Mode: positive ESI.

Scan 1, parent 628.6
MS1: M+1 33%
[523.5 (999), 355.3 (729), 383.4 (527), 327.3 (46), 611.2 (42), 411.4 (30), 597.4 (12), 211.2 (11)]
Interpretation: Tentative composition C37H74NO6+. (p = 0.75). Observed at 5822 s. Collision energy 35.

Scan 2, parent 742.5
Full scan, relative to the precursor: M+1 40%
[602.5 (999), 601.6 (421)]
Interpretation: Tentative composition C41H77NO8P+. (p = 0.65). Observed at 5893 s. Collision energy 35.

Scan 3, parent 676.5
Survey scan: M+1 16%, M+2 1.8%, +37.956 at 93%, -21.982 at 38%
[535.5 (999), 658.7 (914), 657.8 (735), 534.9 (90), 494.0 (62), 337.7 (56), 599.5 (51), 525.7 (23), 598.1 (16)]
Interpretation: Likely inorganic or metal-containing ion. (p = 0.65). Observed at 5774 s. Collision energy 35.

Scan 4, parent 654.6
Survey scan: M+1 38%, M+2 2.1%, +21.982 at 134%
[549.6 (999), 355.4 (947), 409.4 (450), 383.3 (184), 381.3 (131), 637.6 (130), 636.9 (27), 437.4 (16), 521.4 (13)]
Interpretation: Tentative composition C39H76NO6+. This scan alone may not settle the call. Observed at 5973 s. Collision energy 35.

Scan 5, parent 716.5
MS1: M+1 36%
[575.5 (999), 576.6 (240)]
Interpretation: Tentative composition C39H75NO8P+. This scan alone may not settle the call. (p = 0.70). Observed at 5896 s. Collision energy 35.

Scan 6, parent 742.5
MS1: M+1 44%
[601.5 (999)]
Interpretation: Composition C41H77NO8P+; not identified further. Class: Glycerophospholipids. This scan alone may not settle the call. (p = 0.98). Observed at 5716 s. Collision energy 35.

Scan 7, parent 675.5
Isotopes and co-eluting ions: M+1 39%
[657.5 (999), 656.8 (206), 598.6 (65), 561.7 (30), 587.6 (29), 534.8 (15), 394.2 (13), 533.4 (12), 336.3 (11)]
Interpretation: Likely inorganic or metal-containing ion. (p = 0.65). Observed at 5957 s. Collision energy 35.

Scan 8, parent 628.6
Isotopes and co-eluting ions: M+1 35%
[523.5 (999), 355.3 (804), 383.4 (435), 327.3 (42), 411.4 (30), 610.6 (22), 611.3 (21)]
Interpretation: Tentative composition C37H74NO6+. This scan alone may not settle the call. Observed at 5920 s. Collision energy 35.

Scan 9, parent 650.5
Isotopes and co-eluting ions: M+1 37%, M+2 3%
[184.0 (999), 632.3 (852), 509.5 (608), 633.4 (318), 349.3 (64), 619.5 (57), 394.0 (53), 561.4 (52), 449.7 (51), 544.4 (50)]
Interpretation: Tentative composition C34H69NO8P+. (p = 0.57). Observed at 5830 s. Collision energy 35.

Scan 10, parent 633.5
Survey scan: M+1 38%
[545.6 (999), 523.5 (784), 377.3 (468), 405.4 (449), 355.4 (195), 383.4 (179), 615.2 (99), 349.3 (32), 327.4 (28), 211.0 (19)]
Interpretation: Tentative composition C37H70NaO6+. This ion alone may not settle the call. Observed at 5977 s. Collision energy 35.

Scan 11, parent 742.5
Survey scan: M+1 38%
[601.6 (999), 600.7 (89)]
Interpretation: Tentative composition C41H77NO8P+. This scan alone may not settle the call. (p = 0.71). Observed at 5959 s. Collision energy 35.

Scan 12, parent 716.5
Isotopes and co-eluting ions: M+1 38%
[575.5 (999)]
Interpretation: Tentative composition C39H75NO8P+. This scan alone may not settle the call. Observed at 5862 s. Collision energy 35.

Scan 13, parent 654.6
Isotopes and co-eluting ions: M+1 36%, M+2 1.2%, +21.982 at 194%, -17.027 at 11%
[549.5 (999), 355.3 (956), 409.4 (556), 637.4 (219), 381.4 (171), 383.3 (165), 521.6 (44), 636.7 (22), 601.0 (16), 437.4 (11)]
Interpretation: Tentative composition C39H76NO6+. Observed at 5900 s. Collision energy 35.

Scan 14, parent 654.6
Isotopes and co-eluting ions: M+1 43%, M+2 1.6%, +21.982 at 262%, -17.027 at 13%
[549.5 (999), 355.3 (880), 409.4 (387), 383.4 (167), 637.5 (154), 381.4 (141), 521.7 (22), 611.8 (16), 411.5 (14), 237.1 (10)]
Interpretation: Tentative composition C39H76NO6+. This scan alone may not settle the call. (p = 0.72). Observed at 5826 s. Collision energy 35.

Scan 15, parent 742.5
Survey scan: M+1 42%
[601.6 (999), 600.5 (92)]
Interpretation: Tentative composition C41H77NO8P+. (p = 0.62). Observed at 5812 s. Collision energy 35.

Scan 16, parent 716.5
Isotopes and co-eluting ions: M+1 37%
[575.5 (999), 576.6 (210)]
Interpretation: Tentative composition C39H75NO8P+. (p = 0.65). Observed at 5775 s. Collision energy 35.

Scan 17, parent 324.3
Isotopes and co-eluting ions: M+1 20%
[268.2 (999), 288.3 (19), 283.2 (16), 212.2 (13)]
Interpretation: Composition C20H38NO2+; not identified further. This scan alone may not settle the call. Observed at 5736 s. Collision energy 35.

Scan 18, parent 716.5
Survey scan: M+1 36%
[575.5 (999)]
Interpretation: Tentative composition C39H75NO8P+. This scan alone may not settle the call. (p = 0.86). Observed at 5987 s. Collision energy 35.

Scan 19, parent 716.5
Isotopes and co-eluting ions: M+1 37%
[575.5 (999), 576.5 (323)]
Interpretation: Tentative composition C39H75NO8P+. Observed at 5630 s. Collision energy 35.

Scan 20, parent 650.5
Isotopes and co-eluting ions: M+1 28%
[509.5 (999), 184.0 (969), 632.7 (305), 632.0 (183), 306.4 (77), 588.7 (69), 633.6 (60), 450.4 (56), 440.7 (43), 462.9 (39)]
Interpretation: Probably PE 29:0, C34H68NO8P, as [M+H]+. (p = 0.74). Observed at 5879 s. Collision energy 35.

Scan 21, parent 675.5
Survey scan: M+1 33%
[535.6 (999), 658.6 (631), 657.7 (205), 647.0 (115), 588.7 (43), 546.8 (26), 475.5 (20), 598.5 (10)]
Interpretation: Likely inorganic or metal-containing ion. (p = 0.65). Observed at 5680 s. Collision energy 35.

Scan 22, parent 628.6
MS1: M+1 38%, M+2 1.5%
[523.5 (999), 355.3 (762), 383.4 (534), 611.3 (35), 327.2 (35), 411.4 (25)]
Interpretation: Tentative composition C37H74NO6+. (p = 0.75). Observed at 5943 s. Collision energy 35.

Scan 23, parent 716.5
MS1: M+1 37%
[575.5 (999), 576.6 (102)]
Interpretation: Tentative composition C39H75NO8P+. (p = 0.66). Observed at 5823 s. Collision energy 35.

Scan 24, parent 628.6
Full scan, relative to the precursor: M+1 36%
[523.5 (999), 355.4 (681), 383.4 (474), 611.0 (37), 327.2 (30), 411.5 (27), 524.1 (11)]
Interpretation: Tentative composition C37H74NO6+. Observed at 5871 s. Collision energy 35.

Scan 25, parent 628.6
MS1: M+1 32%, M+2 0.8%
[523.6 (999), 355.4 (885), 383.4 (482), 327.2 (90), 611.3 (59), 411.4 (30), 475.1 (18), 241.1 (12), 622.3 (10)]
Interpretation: Tentative composition C37H74NO6+. This scan alone may not settle the call. Observed at 5748 s. Collision energy 35.

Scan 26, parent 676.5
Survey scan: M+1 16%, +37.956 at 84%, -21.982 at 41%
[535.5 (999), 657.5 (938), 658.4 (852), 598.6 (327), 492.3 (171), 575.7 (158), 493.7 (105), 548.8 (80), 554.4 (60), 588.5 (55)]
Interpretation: Likely inorganic or metal-containing ion. (p = 0.65). Observed at 5822 s. Collision energy 35.

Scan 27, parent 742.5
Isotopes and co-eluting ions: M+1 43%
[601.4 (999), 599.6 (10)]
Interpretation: Composition C41H77NO8P+; not identified further. Class: Glycerophospholipids. This scan alone may not settle the call. (p = 0.98). Observed at 5714 s. Collision energy 35.

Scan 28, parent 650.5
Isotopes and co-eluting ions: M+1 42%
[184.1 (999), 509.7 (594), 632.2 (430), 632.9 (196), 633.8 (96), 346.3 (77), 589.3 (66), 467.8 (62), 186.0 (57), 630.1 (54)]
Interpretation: Probably PC 26:0, C34H68NO8P, as [M+H]+. Observed at 5931 s. Collision energy 35.

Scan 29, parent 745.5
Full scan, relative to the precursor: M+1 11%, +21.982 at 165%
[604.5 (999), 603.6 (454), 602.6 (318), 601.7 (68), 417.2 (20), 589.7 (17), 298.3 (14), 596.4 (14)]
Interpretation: A weak lead: PC 32:3, C40H74NO8P, [M+NH4]+. (p = 0.52). Observed at 5617 s. Collision energy 35.

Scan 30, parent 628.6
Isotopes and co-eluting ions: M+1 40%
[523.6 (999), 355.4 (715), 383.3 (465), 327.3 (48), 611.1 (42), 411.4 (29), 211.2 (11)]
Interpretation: Tentative composition C37H74NO6+. This scan alone may not settle the call. (p = 0.73). Observed at 5701 s. Collision energy 35.

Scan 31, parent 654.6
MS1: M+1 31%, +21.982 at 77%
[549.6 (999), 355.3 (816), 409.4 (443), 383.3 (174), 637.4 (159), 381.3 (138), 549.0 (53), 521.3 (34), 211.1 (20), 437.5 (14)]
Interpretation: Tentative composition C39H76NO6+. This scan alone may not settle the call. Observed at 5609 s. Collision energy 35.

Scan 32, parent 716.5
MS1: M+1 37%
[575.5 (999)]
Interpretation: Tentative composition C39H75NO8P+. This scan alone may not settle the call. (p = 0.85). Observed at 5961 s. Collision energy 35.

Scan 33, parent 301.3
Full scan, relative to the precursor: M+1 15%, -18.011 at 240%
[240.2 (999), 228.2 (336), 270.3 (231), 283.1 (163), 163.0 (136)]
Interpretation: Tentative composition C18H37O3+. This ion alone may not settle the call. (p = 0.58). Observed at 5728 s. Collision energy 35.

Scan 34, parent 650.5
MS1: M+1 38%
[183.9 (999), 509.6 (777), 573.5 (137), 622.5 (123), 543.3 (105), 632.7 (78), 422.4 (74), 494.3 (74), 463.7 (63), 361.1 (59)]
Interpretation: Tentative composition C34H69NO8P+. This scan alone may not settle the call. Observed at 5760 s. Collision energy 35.

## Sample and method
Listed for the study as a whole: food metagenome, blank sample
Mass spectrometer: LTQ-FT (Thermo Fisher Scientific)
Run details: food: Cheeses (processed); organism: food metagenome
Data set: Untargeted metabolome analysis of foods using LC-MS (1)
